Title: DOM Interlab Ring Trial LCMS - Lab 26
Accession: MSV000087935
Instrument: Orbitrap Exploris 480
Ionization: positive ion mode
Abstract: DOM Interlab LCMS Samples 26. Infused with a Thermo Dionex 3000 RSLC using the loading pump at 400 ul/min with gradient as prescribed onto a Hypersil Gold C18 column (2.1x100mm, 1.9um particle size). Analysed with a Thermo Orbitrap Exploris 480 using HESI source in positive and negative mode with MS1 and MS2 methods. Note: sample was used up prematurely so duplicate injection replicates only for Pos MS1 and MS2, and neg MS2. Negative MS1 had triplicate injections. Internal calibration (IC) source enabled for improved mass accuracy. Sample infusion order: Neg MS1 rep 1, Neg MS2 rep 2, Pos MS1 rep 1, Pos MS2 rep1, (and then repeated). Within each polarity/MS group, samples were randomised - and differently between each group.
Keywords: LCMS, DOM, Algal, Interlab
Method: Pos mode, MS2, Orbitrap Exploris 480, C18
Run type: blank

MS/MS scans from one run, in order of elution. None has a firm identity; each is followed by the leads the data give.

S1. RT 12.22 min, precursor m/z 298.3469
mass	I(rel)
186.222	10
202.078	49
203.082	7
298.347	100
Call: Best ion formula, uncertain: C20H44N+.

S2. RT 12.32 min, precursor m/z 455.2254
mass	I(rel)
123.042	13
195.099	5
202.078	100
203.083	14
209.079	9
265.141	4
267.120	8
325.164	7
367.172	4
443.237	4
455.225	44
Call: Best ion formula, uncertain: C21H36NaO9+. This spectrum alone may not be enough to confirm it. Estimated probability 0.58.
Peaks:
123.042 = C5H8NaO2+
195.099 = C9H16NaO3+
209.079 = C9H14NaO4+
265.141 = C13H22NaO4+
267.120 = C12H20NaO5+
325.164 = C17H25O6+
367.172 = C17H28NaO7+ (C4H8O2 lost)
455.225 = C21H36NaO9+ (precursor)

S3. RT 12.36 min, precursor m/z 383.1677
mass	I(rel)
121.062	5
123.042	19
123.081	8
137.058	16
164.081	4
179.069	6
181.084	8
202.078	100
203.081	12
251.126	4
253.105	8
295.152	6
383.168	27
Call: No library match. Tentative formulas, best first: C17H28NaO8+ (score 0.27, explains 78%).

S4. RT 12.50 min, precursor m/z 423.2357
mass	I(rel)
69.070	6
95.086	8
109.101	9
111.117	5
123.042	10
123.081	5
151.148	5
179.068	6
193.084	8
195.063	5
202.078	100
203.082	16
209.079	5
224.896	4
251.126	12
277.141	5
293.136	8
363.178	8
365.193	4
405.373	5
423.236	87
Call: Best ion formula, uncertain: C21H36NaO7+. This spectrum alone may not be enough to confirm it.

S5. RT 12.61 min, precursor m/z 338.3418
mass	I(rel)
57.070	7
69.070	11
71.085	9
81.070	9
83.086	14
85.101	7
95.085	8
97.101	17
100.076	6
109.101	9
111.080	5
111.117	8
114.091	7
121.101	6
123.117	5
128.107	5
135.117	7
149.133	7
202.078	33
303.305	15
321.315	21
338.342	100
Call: The ion is C22H44NO+. Possibly formed in the source. Estimated probability 0.99.
Peaks:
57.070 = C4H9+
69.070 = C5H9+
71.085 = C5H11+
81.070 = C6H9+
83.086 = C6H11+
85.101 = C6H13+
95.085 = C7H11+
97.101 = C7H13+
100.076 = C5H10NO+
109.101 = C8H13+
111.080 = C7H11O+
111.117 = C8H15+
114.091 = C6H12NO+
121.101 = C9H13+
123.117 = C9H15+
128.107 = C7H14NO+
135.117 = C10H15+
149.133 = C11H17+
303.305 = C22H39+ (H2O + NH3 lost)
321.315 = C22H41O+ (NH3 lost)
338.342 = C22H44NO+ (precursor)

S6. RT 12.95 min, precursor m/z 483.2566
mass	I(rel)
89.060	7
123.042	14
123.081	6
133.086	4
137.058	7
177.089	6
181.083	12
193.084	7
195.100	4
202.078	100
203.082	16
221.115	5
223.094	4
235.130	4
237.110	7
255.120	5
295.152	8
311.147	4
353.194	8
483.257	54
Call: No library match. No confident formula. Small ions: 89.060 C4H9O2+.

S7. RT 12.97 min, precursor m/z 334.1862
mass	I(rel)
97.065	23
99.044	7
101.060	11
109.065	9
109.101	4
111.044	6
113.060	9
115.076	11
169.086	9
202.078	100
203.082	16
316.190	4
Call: Best ion formula, uncertain: C15H28NO7+. Another ion of the same compound would help confirm this. Some main peaks are unassigned, so the spectrum may be mixed.

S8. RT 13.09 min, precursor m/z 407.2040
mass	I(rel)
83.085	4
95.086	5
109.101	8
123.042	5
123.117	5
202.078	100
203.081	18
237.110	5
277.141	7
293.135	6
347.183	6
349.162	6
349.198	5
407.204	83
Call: Best ion formula, uncertain: C20H32NaO7+. Another ion of the same compound would help confirm this. Estimated probability 0.81.
Peaks:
83.085 = C6H11+
95.086 = C7H11+
109.101 = C8H13+
123.042 = C5H8NaO2+
123.117 = C9H15+
237.110 = C11H18NaO4+
277.141 = C14H22NaO4+
293.135 = C14H22NaO5+
347.183 = C18H28NaO5+ (C2H4O2 lost)
349.162 = C17H26NaO6+ (C3H6O lost)
349.198 = C18H30NaO5+ (C2H2O2 lost)
407.204 = C20H32NaO7+ (precursor)

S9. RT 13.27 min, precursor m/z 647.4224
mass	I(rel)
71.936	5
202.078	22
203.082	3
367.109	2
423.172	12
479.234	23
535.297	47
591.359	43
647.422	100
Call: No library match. Tentative formulas, best first: C30H63O14+ (score 0.39, explains 77%). Losses from the precursor: C4H8 to 591.359.

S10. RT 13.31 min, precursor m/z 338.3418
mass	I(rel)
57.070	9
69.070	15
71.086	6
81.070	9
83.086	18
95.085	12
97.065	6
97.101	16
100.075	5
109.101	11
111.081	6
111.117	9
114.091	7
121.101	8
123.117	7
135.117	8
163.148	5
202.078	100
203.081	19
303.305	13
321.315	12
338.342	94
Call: The ion is C22H44NO+.

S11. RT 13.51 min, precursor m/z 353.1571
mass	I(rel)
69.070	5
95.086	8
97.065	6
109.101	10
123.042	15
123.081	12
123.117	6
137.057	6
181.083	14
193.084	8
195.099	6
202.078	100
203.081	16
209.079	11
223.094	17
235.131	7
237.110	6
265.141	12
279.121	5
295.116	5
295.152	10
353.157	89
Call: Best ion formula, uncertain: C16H26NaO7+. This spectrum alone may not be enough to confirm it.

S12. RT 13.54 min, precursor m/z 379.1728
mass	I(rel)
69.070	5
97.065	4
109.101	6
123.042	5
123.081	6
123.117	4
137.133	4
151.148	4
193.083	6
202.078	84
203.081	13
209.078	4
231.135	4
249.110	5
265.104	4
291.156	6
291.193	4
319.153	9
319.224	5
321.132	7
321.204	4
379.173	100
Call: Best ion formula, uncertain: C18H28NaO7+. Another ion of the same compound would help confirm this. Estimated probability 0.73.
Peaks:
69.070 = C5H9+
97.065 = C6H9O+
109.101 = C8H13+
123.042 = C5H8NaO2+
123.117 = C9H15+
137.133 = C10H17+
151.148 = C11H19+
193.083 = C9H14NaO3+
209.078 = C9H14NaO4+
231.135 = C13H20NaO2+
249.110 = C12H18NaO4+
265.104 = C12H18NaO5+
291.156 = C15H24NaO4+ (C3H4O3 lost)
291.193 = C16H28NaO3+ (C2O4 lost)
319.153 = C16H24NaO5+ (C2H4O2 lost)
321.132 = C15H22NaO6+ (C3H6O lost)
379.173 = C18H28NaO7+ (precursor)

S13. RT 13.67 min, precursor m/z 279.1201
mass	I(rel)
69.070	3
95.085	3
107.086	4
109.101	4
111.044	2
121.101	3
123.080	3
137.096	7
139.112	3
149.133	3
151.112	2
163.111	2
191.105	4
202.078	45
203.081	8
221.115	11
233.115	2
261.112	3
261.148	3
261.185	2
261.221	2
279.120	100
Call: The ion is C13H20NaO5+. Another ion of the same compound would help confirm this.

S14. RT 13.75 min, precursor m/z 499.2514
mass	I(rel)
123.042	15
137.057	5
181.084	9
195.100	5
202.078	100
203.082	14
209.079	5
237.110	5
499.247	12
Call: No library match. No confident formula.

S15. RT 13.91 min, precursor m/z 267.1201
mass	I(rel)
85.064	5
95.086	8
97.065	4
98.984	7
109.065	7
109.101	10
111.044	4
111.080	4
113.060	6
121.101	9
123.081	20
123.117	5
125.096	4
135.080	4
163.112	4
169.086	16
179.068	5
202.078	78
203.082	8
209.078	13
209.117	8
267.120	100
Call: Best ion formula, uncertain: C12H20NaO5+.

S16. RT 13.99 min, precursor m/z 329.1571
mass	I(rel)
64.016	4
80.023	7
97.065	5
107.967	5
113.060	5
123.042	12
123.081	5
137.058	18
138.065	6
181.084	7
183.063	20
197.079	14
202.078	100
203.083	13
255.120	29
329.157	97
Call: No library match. Tentative formulas, best first: C20H25O2S+ (score 0.09, explains 26%). Small ions: 113.060 C6H9O2+, 97.065 C6H9O+.

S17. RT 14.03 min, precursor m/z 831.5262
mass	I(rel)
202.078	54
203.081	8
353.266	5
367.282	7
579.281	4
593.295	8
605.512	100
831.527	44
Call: Likely the lipid SQDG 33:0 (C42H80O12S, [M+Na]+). Another ion of the same compound would help confirm this. Estimated probability 0.88.
Peaks:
353.266 = C19H38NaO4+
367.282 = C20H40NaO4+
579.281 = C25H48NaO11S+
593.295 = C26H50NaO11S+
605.512 = C36H70NaO5+
831.527 = C42H80NaO12S+ (precursor)

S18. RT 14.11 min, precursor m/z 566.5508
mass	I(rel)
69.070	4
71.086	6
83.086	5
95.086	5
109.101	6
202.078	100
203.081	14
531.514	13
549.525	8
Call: Likely formula C36H68O3 ([M+NH4]+, ion C36H72NO3+).

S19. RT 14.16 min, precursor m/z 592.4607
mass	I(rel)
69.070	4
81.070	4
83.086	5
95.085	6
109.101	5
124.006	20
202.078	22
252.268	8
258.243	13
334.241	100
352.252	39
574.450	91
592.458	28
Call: Tentatively CC(C)CCCCCCCCCCCC(O)C(CS(=O)(=O)O)NC(=O)C(O)CCCCCCCCCCC(C)C or a related isomer (C32H65NO6S, [M+H]+). Likely class: Fatty Acyls. Estimated probability 0.52.
Peaks:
69.070 = C5H9+
81.070 = C6H9+
83.086 = C6H11+
95.085 = C7H11+
109.101 = C8H13+
124.006 = C2H6NO3S+
252.268 = C17H34N+
258.243 = C15H32NO2+
334.241 = C17H36NO3S+
352.252 = C17H38NO4S+
574.450 = C32H64NO5S+ (H2O lost)
592.458 = C32H66NO6S+ (precursor)
Structure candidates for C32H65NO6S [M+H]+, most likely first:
CC(C)CCCCCCCCCCCC(O)C(CS(=O)(=O)O)NC(=O)C(O)CCCCCCCCCCC(C)C (23%)
CCCCCCCCCCCCCCC(O)C(CS(=O)(=O)O)NC(=O)C(O)CCCCCCCCCCCCC (10%)
none of these (67%)

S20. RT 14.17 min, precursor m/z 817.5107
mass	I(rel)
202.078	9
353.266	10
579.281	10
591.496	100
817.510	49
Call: Tentatively the lipid SQDG 32:0 (C41H78O12S, [M+Na]+). Estimated probability 0.64.
Peaks:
353.266 = C19H38NaO4+
579.281 = C25H48NaO11S+
591.496 = C35H68NaO5+
817.510 = C41H78NaO12S+ (precursor)

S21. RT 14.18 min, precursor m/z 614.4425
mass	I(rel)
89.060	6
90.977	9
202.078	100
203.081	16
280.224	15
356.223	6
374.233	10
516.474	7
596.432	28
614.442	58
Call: The ion is C32H65NNaO6S+. Another ion of the same compound would help confirm this.

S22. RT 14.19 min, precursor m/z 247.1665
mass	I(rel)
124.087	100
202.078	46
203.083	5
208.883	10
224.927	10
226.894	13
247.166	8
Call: Best ion formula, uncertain: C12H19N6+. This spectrum alone may not be enough to confirm it. Estimated probability 0.77.
Peaks:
124.087 = C6H10N3+
247.166 = C12H19N6+ (precursor)
